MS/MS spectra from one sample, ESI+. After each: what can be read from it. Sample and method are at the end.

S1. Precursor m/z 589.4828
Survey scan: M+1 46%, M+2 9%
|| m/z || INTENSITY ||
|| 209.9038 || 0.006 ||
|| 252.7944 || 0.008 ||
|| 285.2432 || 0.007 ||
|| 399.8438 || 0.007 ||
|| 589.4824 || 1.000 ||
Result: Tentative composition C35H66NaO5+. This scan alone may not settle the call. It comes off at 379 s. Collision energy 30.

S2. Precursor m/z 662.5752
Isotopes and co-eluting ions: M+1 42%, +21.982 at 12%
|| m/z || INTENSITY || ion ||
|| 139.0613 || 0.487 || C4H11O5+ ||
|| 235.0529 || 0.551 ||  ||
|| 282.9996 || 0.568 ||  ||
|| 309.2805 || 1.000 || C20H37O2+ ||
Result: Tentative composition C41H76NO5+. It comes off at 372 s. Collision energy 30.

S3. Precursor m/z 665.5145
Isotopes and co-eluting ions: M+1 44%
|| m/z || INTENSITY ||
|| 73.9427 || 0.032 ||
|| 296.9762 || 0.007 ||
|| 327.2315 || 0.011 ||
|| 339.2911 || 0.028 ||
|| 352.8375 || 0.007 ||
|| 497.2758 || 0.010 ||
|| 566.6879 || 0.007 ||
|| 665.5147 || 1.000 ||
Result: Tentative composition C41H70NaO5+. It comes off at 383 s. Collision energy 30.

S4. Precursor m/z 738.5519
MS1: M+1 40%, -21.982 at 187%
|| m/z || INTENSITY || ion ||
|| 82.0576 || 0.031 ||  ||
|| 82.0638 || 0.012 || C3H9NNa+ ||
|| 196.9486 || 0.007 ||  ||
|| 484.3282 || 0.023 || C26H46NO7+ ||
|| 576.4984 || 0.007 || C34H67NNaO4+ ||
|| 738.5518 || 1.000 || precursor ||
Result: Tentative composition C40H77NNaO9+. Class: Sphingolipids. Estimated probability 0.83. It comes off at 296 s. Collision energy 30.

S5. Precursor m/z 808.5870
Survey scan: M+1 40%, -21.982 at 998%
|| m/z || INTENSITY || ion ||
|| 81.0702 || 0.085 || C6H9+ ||
|| 86.0968 || 0.433 || C5H12N+ ||
|| 95.0860 || 0.081 || C7H11+ ||
|| 146.9822 || 1.000 || C2H5NaO4P+ ||
|| 603.5379 || 0.203 || C39H71O4+ ||
|| 625.5189 || 0.704 ||  ||
|| 749.5123 || 0.695 || C41H75NaO8P+ (loss of C3H9N) ||
|| 808.5866 || 0.999 || precursor ||
Result: Ion C44H84NNaO8P+, likely [M+Na]+ of C44H84NO8P; structure open. Class: Glycerophospholipids. Estimated probability 0.72. It comes off at 345 s. Collision energy 30.

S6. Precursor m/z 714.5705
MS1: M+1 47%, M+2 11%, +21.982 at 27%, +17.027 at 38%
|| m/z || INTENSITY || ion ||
|| 76.0396 || 0.127 || C2H6NO2+ ||
|| 107.0858 || 0.041 || C8H11+ ||
|| 135.1176 || 0.055 || C10H15+ ||
|| 147.1171 || 0.049 || C11H15+ ||
|| 149.1328 || 0.044 || C11H17+ ||
|| 158.0815 || 0.070 || C7H12NO3+ ||
|| 161.1329 || 0.055 || C12H17+ ||
|| 201.1647 || 0.052 || C15H21+ ||
|| 211.1486 || 0.072 || C16H19+ ||
|| 215.1801 || 0.115 || C16H23+ ||
|| 229.1592 || 0.063 || C16H21O+ ||
|| 262.2544 || 0.123 || C18H32N+ ||
|| 321.2590 || 0.167 || C24H33+ ||
|| 339.2695 || 0.296 || C24H35O+ ||
|| 414.3017 || 1.000 || C26H40NO3+ ||
Result: Ion C44H76NO6+, likely [M+H]+ of C44H75NO6; structure open. Class: Steroids and steroid derivatives. Estimated probability 0.81. It comes off at 276 s. Collision energy 30.
Possible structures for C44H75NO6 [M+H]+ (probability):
CCCCCCCCC=CCCCCCCCC(=O)OC1CCC2(C)C(CCC3C2CC(O)C2(C)C(C(C)CCC(=O)NCC(=O)O)CCC32)C1 (in silico) (0.12)
CCCCCCCCC=CCCCCCCCC(=O)OC1CC2CC(O)CCC2(C)C2CCC3(C)C(C(C)CCC(=O)NCC(=O)O)CCC3C12 (in silico) (0.04)
other (0.84)

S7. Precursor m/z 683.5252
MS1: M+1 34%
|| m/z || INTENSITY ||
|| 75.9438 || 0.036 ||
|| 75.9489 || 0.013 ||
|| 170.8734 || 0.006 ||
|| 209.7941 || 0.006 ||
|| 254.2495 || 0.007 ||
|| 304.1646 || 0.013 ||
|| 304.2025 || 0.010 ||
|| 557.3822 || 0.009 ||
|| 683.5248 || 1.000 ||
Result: Composition C41H72NaO6+; not identified further. Another ion of the same compound would help confirm this. It comes off at 358 s. Collision energy 30.

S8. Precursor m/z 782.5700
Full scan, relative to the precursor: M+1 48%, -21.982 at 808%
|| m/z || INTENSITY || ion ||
|| 71.0732 || 0.049 ||  ||
|| 81.0700 || 0.062 || C6H9+ ||
|| 83.0857 || 0.050 || C6H11+ ||
|| 86.0967 || 0.395 || C5H12N+ ||
|| 95.0858 || 0.075 || C7H11+ ||
|| 146.9823 || 1.000 || C2H5NaO4P+ ||
|| 577.5211 || 0.212 || C37H69O4+ ||
|| 599.5032 || 0.505 || C37H68NaO4+ ||
|| 723.4960 || 0.565 || C39H73NaO8P+ (loss of C3H9N) ||
|| 782.5702 || 0.856 || precursor ||
Result: Tentative composition C42H82NNaO8P+. Estimated probability 0.85. It comes off at 337 s. Collision energy 30.

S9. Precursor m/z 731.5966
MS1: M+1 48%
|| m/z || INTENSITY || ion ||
|| 76.0396 || 0.076 || C2H6NO2+ ||
|| 158.0816 || 0.064 || C7H12NO3+ ||
|| 184.0744 || 0.218 || C9H12O4+• ||
|| 201.1641 || 0.085 || C15H21+ ||
|| 215.1806 || 0.054 || C16H23+ ||
|| 321.2593 || 0.070 || C24H33+ ||
|| 339.2697 || 0.157 || C24H35O+ ||
|| 414.3017 || 1.000 || C26H40NO3+ ||
Result: Ion C44H79N2O6+, likely [M+NH4]+ of C44H75NO6; structure open. Class: Steroids and steroid derivatives. Estimated probability 0.89. It comes off at 268 s. Collision energy 30.
Possible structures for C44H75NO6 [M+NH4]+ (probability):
CCCCCCCCC=CCCCCCCCC(=O)OC1CCC2(C)C(C1)CC(O)C1C2CCC2(C)C(C(C)CCC(=O)NCC(=O)O)CCC12 (in silico) (0.11)
CCCCCCCCC=CCCCCCCCC(=O)OC1CCC2(C)C(CCC3C2CC(O)C2(C)C(C(C)CCC(=O)NCC(=O)O)CCC32)C1 (in silico) (0.07)
other (0.82)

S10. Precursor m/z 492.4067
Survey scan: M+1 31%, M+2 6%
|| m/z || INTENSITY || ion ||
|| 85.1014 || 0.102 || C6H13+ ||
|| 102.1281 || 1.000 ||  ||
Result: Tentative composition C30H54NO4+. Estimated probability 0.81. It comes off at 298 s. Collision energy 30.

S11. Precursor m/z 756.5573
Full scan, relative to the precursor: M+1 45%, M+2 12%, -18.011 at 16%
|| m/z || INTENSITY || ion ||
|| 86.0967 || 0.093 || C5H12N+ ||
|| 125.0003 || 0.046 || C2H6O4P+ ||
|| 184.0741 || 1.000 || C5H15NO4P+ ||
|| 756.5569 || 0.067 || precursor ||
Result: Ion C42H79NO8P+, likely [M+H]+ of C42H78NO8P; structure open. Class: Glycerophospholipids. Estimated probability 0.93. It comes off at 289 s. Collision energy 30.

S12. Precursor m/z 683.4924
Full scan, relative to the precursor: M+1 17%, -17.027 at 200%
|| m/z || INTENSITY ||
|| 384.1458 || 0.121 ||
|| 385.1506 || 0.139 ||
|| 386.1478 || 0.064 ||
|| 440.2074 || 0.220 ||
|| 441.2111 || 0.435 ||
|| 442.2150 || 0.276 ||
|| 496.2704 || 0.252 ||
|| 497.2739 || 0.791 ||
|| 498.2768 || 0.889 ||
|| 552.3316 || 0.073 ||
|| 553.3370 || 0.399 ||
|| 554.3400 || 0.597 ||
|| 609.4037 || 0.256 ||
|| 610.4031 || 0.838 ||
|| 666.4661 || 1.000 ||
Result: Mass differences fit NH3 to 666.4661. Ranked ion formulas (unconfirmed): C43H63N4O3+, score 0.37. It comes off at 364 s. Collision energy 30.

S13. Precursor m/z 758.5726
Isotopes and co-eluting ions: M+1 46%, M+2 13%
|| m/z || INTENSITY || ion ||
|| 86.0967 || 0.093 || C5H12N+ ||
|| 125.0004 || 0.051 || C2H6O4P+ ||
|| 184.0741 || 1.000 || C5H15NO4P+ ||
|| 758.5723 || 0.077 || precursor ||
Result: Probably PC 34:2, C42H80NO8P, as [M+H]+. Estimated probability 0.89. It comes off at 308 s. Collision energy 30.

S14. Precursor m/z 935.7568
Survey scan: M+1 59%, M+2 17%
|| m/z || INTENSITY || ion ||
|| 479.3724 || 1.000 || C27H52NaO5+ ||
Result: Tentative composition C54H104NaO10+. Class: Glycerolipids. Estimated probability 0.86. It comes off at 262 s. Collision energy 30.

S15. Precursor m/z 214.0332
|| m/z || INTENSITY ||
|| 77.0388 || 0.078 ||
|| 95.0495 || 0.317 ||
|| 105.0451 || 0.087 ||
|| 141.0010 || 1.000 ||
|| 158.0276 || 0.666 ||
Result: No confident match or formula. The spectrum may be mixed. It comes off at 290 s. Collision energy 30.

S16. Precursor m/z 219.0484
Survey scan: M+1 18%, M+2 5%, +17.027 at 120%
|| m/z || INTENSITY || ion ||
|| 77.0390 || 0.064 || C6H5+ phenyl ||
|| 82.9452 || 0.486 ||  ||
|| 90.9768 || 0.145 ||  ||
|| 95.0495 || 0.758 || C6H7O+ ||
|| 105.0451 || 0.226 ||  ||
|| 141.0010 || 1.000 || C6H5O2S+ (loss of C6H6) ||
|| 219.0482 || 0.997 || precursor ||
Result: [M+H]+ of C12H10O2S, probably Diphenylsulfone, O=S(=O)(c1ccccc1)c1ccccc1. Estimated probability 0.87. It comes off at 379 s. Collision energy 30.
Possible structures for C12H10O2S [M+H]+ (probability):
Diphenylsulfone, O=S(=O)(c1ccccc1)c1ccccc1 (0.87)
other (0.13)

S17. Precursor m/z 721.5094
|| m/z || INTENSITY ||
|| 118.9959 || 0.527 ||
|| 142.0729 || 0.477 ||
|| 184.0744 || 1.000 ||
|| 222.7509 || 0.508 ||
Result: Tentative composition C44H70N2O4P+. Another ion of the same compound would help confirm this. It comes off at 363 s. Collision energy 30.

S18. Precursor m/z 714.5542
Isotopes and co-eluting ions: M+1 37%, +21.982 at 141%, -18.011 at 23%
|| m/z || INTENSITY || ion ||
|| 250.2533 || 0.084 || C17H32N+ ||
|| 262.2542 || 1.000 || C18H32N+ ||
|| 280.2625 || 0.095 ||  ||
|| 414.3002 || 0.178 ||  ||
|| 516.4800 || 0.255 || C34H62NO2+ ||
|| 518.4933 || 0.054 ||  ||
|| 534.4888 || 0.193 || C34H64NO3+ ||
|| 696.5409 || 0.118 ||  ||
Result: Tentatively the lipid HexCer 34:2;O3 (C40H75NO9, [M+H]+). Estimated probability 0.61. It comes off at 273 s. Collision energy 30.

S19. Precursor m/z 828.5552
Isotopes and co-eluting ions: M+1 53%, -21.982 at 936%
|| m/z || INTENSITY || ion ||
|| 71.0732 || 0.061 ||  ||
|| 86.0967 || 0.468 || C5H12N+ ||
|| 91.0543 || 0.056 || C7H7+ ||
|| 95.0857 || 0.057 || C7H11+ ||
|| 146.9823 || 0.702 || C2H5NaO4P+ ||
|| 623.5062 || 0.092 || C41H67O4+ ||
|| 645.4877 || 1.000 ||  ||
|| 769.4808 || 0.900 || C43H71NaO8P+ (loss of C3H9N) ||
|| 828.5546 || 0.896 || precursor ||
Result: Ion C46H80NNaO8P+, likely [M+Na]+ of C46H80NO8P; structure open. Class: Glycerophospholipids. Estimated probability 0.79. It comes off at 293 s. Collision energy 30.

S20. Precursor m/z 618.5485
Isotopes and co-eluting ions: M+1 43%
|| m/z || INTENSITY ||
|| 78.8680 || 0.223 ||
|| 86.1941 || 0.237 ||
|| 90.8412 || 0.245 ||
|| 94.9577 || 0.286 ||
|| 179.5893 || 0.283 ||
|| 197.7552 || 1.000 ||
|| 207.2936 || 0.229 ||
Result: Composition C39H72NO4+; not identified further. Another ion of the same compound would help confirm this. It comes off at 387 s. Collision energy 30.

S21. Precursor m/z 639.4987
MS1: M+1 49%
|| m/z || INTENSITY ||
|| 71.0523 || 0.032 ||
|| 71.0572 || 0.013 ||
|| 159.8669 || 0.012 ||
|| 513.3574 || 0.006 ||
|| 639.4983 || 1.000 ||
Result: Composition C39H68NaO5+; not identified further. Another ion of the same compound would help confirm this. It comes off at 373 s. Collision energy 30.

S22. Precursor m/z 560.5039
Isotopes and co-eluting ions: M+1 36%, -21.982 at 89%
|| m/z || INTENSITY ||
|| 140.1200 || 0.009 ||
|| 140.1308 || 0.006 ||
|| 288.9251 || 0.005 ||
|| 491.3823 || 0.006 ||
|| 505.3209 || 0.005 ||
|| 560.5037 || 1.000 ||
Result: Composition C34H67NNaO3+; not identified further. Another ion of the same compound would help confirm this. It comes off at 341 s. Collision energy 30.

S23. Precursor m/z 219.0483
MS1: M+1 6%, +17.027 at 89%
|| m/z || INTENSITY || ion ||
|| 77.0389 || 0.084 || C6H5+ phenyl ||
|| 82.9451 || 0.388 ||  ||
|| 90.9769 || 0.110 ||  ||
|| 95.0495 || 0.650 || C6H7O+ ||
|| 105.0452 || 0.207 ||  ||
|| 141.0011 || 0.934 || C6H5O2S+ (loss of C6H6) ||
|| 219.0483 || 1.000 || precursor ||
Result: [M+H]+ of C12H10O2S, probably Diphenylsulfone, O=S(=O)(c1ccccc1)c1ccccc1. Class: Benzene and substituted derivatives. Estimated probability 0.87. It comes off at 319 s. Collision energy 30.
Possible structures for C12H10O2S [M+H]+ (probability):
Diphenylsulfone, O=S(=O)(c1ccccc1)c1ccccc1 (0.87)
other (0.13)

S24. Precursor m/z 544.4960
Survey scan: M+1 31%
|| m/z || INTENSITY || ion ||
|| 71.0859 || 0.116 || C5H11+ ||
|| 88.1124 || 1.000 || C5H14N+ ||
Result: Tentative composition C32H66NO5+. Estimated probability 0.55. It comes off at 261 s. Collision energy 30.

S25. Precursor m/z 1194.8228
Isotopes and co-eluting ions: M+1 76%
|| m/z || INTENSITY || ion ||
|| 83.0494 || 0.144 || C5H7O+ ||
|| 107.0495 || 0.206 || C7H7O+ hydroxybenzyl ||
|| 149.0603 || 0.116 || C9H9O2+ ||
|| 163.1122 || 0.435 || C11H15O+ ||
|| 205.1233 || 0.140 || C13H17O2+ ||
|| 219.1752 || 1.000 || C15H23O+ ||
|| 415.1766 || 0.125 || C23H27O7+ ||
|| 563.2296 || 0.862 ||  ||
|| 619.2922 || 0.536 ||  ||
|| 675.3549 || 0.581 || C40H51O9+ ||
|| 729.2928 || 0.479 || C41H45O12+ ||
|| 731.4175 || 0.583 || C44H59O9+ ||
|| 785.3566 || 0.320 || C45H53O12+ ||
|| 787.4816 || 0.174 || C48H67O9+ ||
|| 841.4202 || 0.167 || C49H61O12+ ||
|| 843.5441 || 0.161 || C52H75O9+ ||
|| 897.4799 || 0.081 || C53H69O12+ ||
|| 899.6066 || 0.144 || C56H83O9+ ||
Result: [M+NH4]+ of C73H108O12, probably Antioxidant 1010, CC(C)(C)c1cc(CCC(=O)OCC(COC(=O)CCc2cc(C(C)(C)C)c(O)c(C(C)(C)C)c2)(COC(=O)CCc2cc(C(C)(C)C)c(O)c(C(C)(C)C)c2)COC(=O)CCc2cc(C(C)(C)C)c(O)c(C(C)(C)C)c2)cc(C(C)(C)C)c1O. Estimated probability 0.85. It comes off at 334 s. Collision energy 30.
Possible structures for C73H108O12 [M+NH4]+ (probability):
Antioxidant 1010, CC(C)(C)c1cc(CCC(=O)OCC(COC(=O)CCc2cc(C(C)(C)C)c(O)c(C(C)(C)C)c2)(COC(=O)CCc2cc(C(C)(C)C)c(O)c(C(C)(C)C)c2)COC(=O)CCc2cc(C(C)(C)C)c(O)c(C(C)(C)C)c2)cc(C(C)(C)C)c1O (0.85)
other (0.15)

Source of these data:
Instrument: Thermo Q Exactive Plus Orbitrap
Study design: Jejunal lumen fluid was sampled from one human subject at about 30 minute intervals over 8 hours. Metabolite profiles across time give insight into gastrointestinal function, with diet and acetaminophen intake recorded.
Method: CSH, positive mode
Run type: pooled QC
Sample: material: Jejunum
Study: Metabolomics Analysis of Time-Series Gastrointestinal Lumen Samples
